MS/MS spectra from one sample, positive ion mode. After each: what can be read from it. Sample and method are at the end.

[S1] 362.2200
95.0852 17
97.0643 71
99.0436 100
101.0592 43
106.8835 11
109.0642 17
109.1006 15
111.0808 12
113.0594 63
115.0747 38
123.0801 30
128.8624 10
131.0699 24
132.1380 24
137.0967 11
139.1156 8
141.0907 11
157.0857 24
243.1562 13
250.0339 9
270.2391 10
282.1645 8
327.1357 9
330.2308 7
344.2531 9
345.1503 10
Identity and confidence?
Fragments with one fitting formula: 157.0857 C8H13O3+, 141.0907 C8H13O2+, 132.1380 C7H18NO+, 131.0699 C6H11O3+, 123.0801 C8H11O+, 115.0747 C6H11O2+, 113.0594 C6H9O2+, 111.0808 C7H11O+, 109.1006 C8H13+, 109.0642 C7H9O+, 101.0592 C5H9O2+, 99.0436 C5H7O2+, 97.0643 C6H9O+, 95.0852 C7H11+. No confident formula. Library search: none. Eluted at 557 s.

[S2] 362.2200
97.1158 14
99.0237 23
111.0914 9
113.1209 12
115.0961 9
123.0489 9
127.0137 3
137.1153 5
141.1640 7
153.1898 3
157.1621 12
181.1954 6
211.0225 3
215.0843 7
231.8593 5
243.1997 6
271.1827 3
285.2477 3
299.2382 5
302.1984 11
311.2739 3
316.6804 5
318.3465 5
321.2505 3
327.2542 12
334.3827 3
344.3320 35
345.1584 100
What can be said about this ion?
Mass differences fit C2H4O2 to 302.1984. Fragments with one fitting formula: 141.1640 C10H21+, 111.0914 C6H11N2+. No confident formula. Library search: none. Eluted at 558 s.

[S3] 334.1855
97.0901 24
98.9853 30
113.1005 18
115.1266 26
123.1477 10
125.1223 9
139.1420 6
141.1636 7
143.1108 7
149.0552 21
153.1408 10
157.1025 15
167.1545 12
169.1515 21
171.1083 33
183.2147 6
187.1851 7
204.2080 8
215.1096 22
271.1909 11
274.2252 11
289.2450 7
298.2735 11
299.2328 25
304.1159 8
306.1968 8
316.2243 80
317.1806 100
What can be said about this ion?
Fragments with one fitting formula: 167.1545 C10H19N2+, 141.1636 C10H21+. No confident formula. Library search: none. Eluted at 561 s.

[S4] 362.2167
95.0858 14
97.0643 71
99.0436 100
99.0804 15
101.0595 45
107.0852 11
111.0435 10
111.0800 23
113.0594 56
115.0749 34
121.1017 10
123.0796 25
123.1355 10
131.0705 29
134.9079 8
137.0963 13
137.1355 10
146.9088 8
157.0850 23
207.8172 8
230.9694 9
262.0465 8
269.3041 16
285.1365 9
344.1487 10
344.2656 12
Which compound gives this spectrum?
Likely formula C17H28O7 ([M+NH4]+, ion C17H32NO7+). Eluted at 568 s.
Peak assignments: m/z 157.0850 C8H13O3+; m/z 137.0963 C9H13O+; m/z 131.0705 C6H11O3+; m/z 123.0796 C8H11O+; m/z 121.1017 C9H13+; m/z 115.0749 C6H11O2+; m/z 113.0594 C6H9O2+; m/z 111.0800 C7H11O+; m/z 111.0435 C6H7O2+; m/z 107.0852 C8H11+; m/z 101.0595 C5H9O2+; m/z 99.0804 C6H11O+; m/z 99.0436 C5H7O2+; m/z 97.0643 C6H9O+; m/z 95.0858 C7H11+

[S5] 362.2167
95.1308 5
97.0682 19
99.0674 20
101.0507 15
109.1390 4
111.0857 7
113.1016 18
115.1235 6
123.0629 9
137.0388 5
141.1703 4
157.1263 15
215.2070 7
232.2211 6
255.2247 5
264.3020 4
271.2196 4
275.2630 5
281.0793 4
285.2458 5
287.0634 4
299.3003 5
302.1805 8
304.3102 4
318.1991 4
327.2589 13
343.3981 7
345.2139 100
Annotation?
Ion formula C17H32NO7+; adduct and structure open. This scan alone may not settle the call. Eluted at 568 s.

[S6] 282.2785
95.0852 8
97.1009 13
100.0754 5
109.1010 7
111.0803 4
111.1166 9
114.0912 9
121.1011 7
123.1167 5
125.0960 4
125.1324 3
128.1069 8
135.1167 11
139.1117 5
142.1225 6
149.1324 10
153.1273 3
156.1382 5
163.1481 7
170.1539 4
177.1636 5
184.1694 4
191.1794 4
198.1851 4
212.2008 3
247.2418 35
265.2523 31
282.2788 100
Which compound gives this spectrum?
Tentatively the lipid FA 18:1 amide (C18H35NO, [M+H]+). Eluted at 570 s.
Peak assignments: m/z 282.2788 C18H36NO+ precursor; m/z 265.2523 C18H33O+ (loss of NH3); m/z 247.2418 C18H31+ (loss of H2O + NH3); m/z 212.2008 C13H26NO+ (loss of C5H10); m/z 198.1851 C12H24NO+ (loss of C6H12); m/z 184.1694 C11H22NO+ (loss of C7H14); m/z 170.1539 C10H20NO+; m/z 156.1382 C9H18NO+; m/z 153.1273 C10H17O+; m/z 149.1324 C11H17+; m/z 142.1225 C8H16NO+; m/z 139.1117 C9H15O+; m/z 135.1167 C10H15+; m/z 128.1069 C7H14NO+; m/z 125.1324 C9H17+; m/z 125.0960 C8H13O+; m/z 123.1167 C9H15+; m/z 121.1011 C9H13+; m/z 114.0912 C6H12NO+; m/z 111.1166 C8H15+; m/z 111.0803 C7H11O+; m/z 109.1010 C8H13+; m/z 100.0754 C5H10NO+; m/z 97.1009 C7H13+; m/z 95.0852 C7H11+

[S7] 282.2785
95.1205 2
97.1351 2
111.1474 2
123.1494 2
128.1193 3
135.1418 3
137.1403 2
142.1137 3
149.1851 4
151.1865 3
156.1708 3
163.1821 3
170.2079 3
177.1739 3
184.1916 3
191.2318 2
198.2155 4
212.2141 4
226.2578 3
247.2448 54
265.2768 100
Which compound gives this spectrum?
Best ion formula, uncertain: C18H36NO+. Eluted at 571 s.

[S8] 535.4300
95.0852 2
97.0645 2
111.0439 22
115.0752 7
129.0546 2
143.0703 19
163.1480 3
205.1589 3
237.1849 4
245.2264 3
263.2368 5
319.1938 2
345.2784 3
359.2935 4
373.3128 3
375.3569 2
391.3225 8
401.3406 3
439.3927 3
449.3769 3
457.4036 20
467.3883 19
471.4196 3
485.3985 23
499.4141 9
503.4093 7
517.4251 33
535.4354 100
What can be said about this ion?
Fragments with one fitting formula: 163.1480 C12H19+, 143.0703 C7H11O3+, 129.0546 C6H9O3+, 115.0752 C6H11O2+, 111.0439 C6H7O2+, 97.0645 C6H9O+, 95.0852 C7H11+. No confident formula. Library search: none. Eluted at 572 s.

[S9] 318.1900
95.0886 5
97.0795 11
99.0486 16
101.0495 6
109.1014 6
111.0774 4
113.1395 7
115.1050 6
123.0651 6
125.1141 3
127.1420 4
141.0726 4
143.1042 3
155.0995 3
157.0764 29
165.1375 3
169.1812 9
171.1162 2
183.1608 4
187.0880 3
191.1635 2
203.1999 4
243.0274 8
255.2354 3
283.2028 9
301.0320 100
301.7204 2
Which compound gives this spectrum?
Ion formula C15H28NO6+; adduct and structure open. This scan alone may not settle the call. Much of the strong signal is not assigned to this ion. Eluted at 576 s.

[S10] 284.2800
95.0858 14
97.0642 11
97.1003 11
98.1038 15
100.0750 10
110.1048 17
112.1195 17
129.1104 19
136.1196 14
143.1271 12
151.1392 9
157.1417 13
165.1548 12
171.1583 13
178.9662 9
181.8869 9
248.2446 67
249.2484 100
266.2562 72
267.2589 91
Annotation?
No confident formula. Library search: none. Eluted at 579 s.

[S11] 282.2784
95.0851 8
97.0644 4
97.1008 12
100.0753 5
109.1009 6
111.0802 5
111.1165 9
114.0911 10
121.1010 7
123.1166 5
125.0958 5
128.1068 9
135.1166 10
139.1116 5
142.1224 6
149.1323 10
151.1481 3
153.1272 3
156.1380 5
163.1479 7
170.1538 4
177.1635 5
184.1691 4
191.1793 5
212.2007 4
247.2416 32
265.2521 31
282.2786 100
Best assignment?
Tentatively the lipid FA 18:1 amide (C18H35NO, [M+H]+). Eluted at 581 s.
Peak assignments: m/z 282.2786 C18H36NO+ precursor; m/z 265.2521 C18H33O+ (loss of NH3); m/z 247.2416 C18H31+ (loss of H2O + NH3); m/z 212.2007 C13H26NO+ (loss of C5H10); m/z 184.1691 C11H22NO+ (loss of C7H14); m/z 170.1538 C10H20NO+; m/z 156.1380 C9H18NO+; m/z 153.1272 C10H17O+; m/z 151.1481 C11H19+; m/z 149.1323 C11H17+; m/z 142.1224 C8H16NO+; m/z 139.1116 C9H15O+; m/z 135.1166 C10H15+; m/z 128.1068 C7H14NO+; m/z 125.0958 C8H13O+; m/z 123.1166 C9H15+; m/z 121.1010 C9H13+; m/z 114.0911 C6H12NO+; m/z 111.1165 C8H15+; m/z 111.0802 C7H11O+; m/z 109.1009 C8H13+; m/z 100.0753 C5H10NO+; m/z 97.1008 C7H13+; m/z 97.0644 C6H9O+; m/z 95.0851 C7H11+

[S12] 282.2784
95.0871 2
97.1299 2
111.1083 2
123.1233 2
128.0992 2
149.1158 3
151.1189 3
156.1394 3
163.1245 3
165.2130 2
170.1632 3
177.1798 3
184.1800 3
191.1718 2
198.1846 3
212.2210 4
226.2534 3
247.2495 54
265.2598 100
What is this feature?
Best ion formula, uncertain: C18H36NO+. Much of the strong signal is not assigned to this ion. Eluted at 581 s.

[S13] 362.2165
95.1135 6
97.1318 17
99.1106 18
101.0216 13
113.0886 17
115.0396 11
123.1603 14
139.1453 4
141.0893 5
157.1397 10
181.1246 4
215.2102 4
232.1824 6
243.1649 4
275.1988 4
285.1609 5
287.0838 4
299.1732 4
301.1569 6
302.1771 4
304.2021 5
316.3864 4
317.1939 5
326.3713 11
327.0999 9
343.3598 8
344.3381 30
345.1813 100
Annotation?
Ion formula C17H32NO7+; adduct and structure open. This scan alone may not settle the call. Eluted at 582 s.

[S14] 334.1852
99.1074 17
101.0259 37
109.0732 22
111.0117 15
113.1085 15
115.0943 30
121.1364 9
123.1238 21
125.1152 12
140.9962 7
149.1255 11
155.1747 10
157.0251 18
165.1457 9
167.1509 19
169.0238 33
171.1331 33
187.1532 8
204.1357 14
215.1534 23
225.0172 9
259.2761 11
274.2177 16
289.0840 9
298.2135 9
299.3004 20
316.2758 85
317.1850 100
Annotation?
Ion formula C15H28NO7+; adduct and structure open. This scan alone may not settle the call. Eluted at 583 s.

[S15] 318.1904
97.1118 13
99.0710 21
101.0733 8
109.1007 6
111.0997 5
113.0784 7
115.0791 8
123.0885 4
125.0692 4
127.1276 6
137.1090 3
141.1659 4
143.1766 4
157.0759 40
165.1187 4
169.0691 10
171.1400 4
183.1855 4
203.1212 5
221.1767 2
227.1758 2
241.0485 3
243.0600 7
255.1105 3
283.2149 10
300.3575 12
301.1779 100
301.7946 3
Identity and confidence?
Ion formula C15H28NO6+; adduct and structure open. This scan alone may not settle the call. Much of the strong signal is not assigned to this ion. Eluted at 587 s.

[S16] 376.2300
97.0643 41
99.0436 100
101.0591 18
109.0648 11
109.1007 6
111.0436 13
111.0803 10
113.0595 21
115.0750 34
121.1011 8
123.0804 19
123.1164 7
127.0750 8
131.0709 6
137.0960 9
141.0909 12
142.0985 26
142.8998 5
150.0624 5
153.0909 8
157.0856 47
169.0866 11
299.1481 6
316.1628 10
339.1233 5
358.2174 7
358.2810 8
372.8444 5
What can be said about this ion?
Formula candidates: C16H35NNaO7+ 0.82. Top candidate: [M+Na]+ of C16H35NO7. Assuming C16H35NNaO7+: fragment formulas: 157.0856 C8H13O3+, 153.0909 C9H13O2+, 141.0909 C8H13O2+, 137.0960 C9H13O+, 131.0709 C6H11O3+, 127.0750 C7H11O2+, 123.1164 C9H15+, 123.0804 C8H11O+, 121.1011 C9H13+, 115.0750 C6H11O2+, 113.0595 C6H9O2+, 111.0803 C7H11O+, 111.0436 C6H7O2+, 109.1007 C8H13+, 109.0648 C7H9O+, 101.0591 C5H9O2+, 99.0436 C5H7O2+, 97.0643 C6H9O+. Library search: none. Eluted at 590 s.

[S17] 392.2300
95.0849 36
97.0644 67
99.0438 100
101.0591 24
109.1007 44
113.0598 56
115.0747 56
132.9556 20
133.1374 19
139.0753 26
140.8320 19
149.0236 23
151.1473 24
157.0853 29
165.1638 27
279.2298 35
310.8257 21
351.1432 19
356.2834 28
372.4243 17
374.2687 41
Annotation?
Fragments with one fitting formula: 165.1638 C12H21+, 157.0853 C8H13O3+, 151.1473 C11H19+, 139.0753 C8H11O2+, 115.0747 C6H11O2+, 113.0598 C6H9O2+, 109.1007 C8H13+, 101.0591 C5H9O2+, 99.0438 C5H7O2+, 97.0644 C6H9O+, 95.0849 C7H11+. No confident formula. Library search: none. Eluted at 591 s.

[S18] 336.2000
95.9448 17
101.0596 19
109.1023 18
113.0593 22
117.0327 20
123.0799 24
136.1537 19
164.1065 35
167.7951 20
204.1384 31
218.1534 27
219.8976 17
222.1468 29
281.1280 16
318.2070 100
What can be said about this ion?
Fragments with one fitting formula: 164.1065 C10H14NO+, 123.0799 C8H11O+, 113.0593 C6H9O2+, 101.0596 C5H9O2+. No confident formula. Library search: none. Eluted at 592 s.

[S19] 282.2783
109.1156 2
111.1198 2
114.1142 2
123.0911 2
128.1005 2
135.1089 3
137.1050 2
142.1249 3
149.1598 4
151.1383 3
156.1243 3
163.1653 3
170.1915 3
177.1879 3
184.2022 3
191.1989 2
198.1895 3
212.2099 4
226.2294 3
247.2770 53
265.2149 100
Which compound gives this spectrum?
Best ion formula, uncertain: C18H36NO+. Much of the strong signal is not assigned to this ion. Eluted at 594 s.

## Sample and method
Sample origin: Homo sapiens
Mass spectrometer: LTQ Velos ETD
Material: blood plasma
Clinical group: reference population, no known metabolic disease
Method: LC-MS/MS lipidomics positive mode
Title: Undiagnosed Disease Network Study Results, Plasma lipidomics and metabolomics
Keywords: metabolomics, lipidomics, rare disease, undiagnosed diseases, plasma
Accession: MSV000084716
